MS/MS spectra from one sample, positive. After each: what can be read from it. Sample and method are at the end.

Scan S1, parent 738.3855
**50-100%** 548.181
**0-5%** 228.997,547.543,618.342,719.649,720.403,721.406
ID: Tentative composition C42H57KN3O6+. This ion alone may not settle the call. tR 10.5 min.

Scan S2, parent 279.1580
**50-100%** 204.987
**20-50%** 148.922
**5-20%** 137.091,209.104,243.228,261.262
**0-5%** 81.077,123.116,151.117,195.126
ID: The ion is C16H23O4+. This scan alone may not settle the call. Some main peaks are unassigned, so the spectrum may be mixed. tR 10.5 min.

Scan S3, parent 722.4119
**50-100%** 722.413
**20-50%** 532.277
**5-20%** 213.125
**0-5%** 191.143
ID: Tentatively Antioxidant TH-1790, Cc1cc(C(C)(C)C)c(O)c(C)c1Cn1c(=O)n(Cc2c(C)cc(C(C)(C)C)c(O)c2C)c(=O)n(Cc2c(C)cc(C(C)(C)C)c(O)c2C)c1=O (C42H57N3O6, [M+Na]+). Likely class: Benzene and substituted derivatives. Estimated probability 0.57. tR 10.5 min.
Fragment ions: 191.143 C13H19O+; 213.125 C13H18NaO+; 722.413 C42H57N3NaO6+ (precursor)
Possible structures for C42H57N3O6 [M+Na]+ (probability): Antioxidant TH-1790, Cc1cc(C(C)(C)C)c(O)c(C)c1Cn1c(=O)n(Cc2c(C)cc(C(C)(C)C)c(O)c2C)c(=O)n(Cc2c(C)cc(C(C)(C)C)c(O)c2C)c1=O: 57%; CCc1cc(Cn2c(=O)n(Cc3cc(CC)c(O)c(C(C)(C)C)c3)c(=O)n(Cc3cc(CC)c(O)c(C(C)(C)C)c3)c2=O)cc(C(C)(C)C)c1O: 4%; CC(C)c1cc(Cn2c(=O)n(Cc3cc(C(C)C)c(O)c(C(C)C)c3)c(=O)n(Cc3cc(C(C)C)c(O)c(C(C)C)c3)c2=O)cc(C(C)C)c1O: 4%; other: 35%

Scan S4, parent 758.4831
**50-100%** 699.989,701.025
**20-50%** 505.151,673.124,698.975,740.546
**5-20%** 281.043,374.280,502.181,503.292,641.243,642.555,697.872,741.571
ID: Tentative composition C44H64N5O6+. This ion alone may not settle the call. Some main peaks are unassigned, so the spectrum may be mixed. tR 10.6 min.

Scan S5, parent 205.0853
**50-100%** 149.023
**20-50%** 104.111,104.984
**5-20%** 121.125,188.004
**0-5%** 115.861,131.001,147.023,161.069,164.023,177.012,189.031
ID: Tentative composition C12H13O3+. Estimated probability 0.66. tR 10.7 min.
Fragment ions: 149.023 C8H5O3+ (loss of C4H8)

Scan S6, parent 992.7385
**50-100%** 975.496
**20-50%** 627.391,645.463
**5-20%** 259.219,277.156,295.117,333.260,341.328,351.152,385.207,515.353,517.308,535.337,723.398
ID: Tentative composition C50H106NO17+. This scan alone may not settle the call. Some main peaks are unassigned, so the spectrum may be mixed. tR 10.9 min.

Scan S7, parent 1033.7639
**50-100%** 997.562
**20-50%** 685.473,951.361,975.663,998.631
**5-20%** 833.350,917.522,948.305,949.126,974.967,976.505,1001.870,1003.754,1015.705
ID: Tentative composition C52H109N2O17+. This ion alone may not settle the call. Some main peaks are unassigned, so the spectrum may be mixed. tR 10.9 min.

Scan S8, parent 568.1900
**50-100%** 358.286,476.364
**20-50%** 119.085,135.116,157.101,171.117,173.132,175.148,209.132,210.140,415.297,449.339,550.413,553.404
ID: Reads as siloxane background ion. This scan alone may not settle the call. Estimated probability 0.93. tR 10.9 min.

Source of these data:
Sample origin: Homo sapiens
Acquired on: LTQ Velos ETD
Method: LC-MS/MS lipidomics, positive mode
Material: blood plasma
Clinical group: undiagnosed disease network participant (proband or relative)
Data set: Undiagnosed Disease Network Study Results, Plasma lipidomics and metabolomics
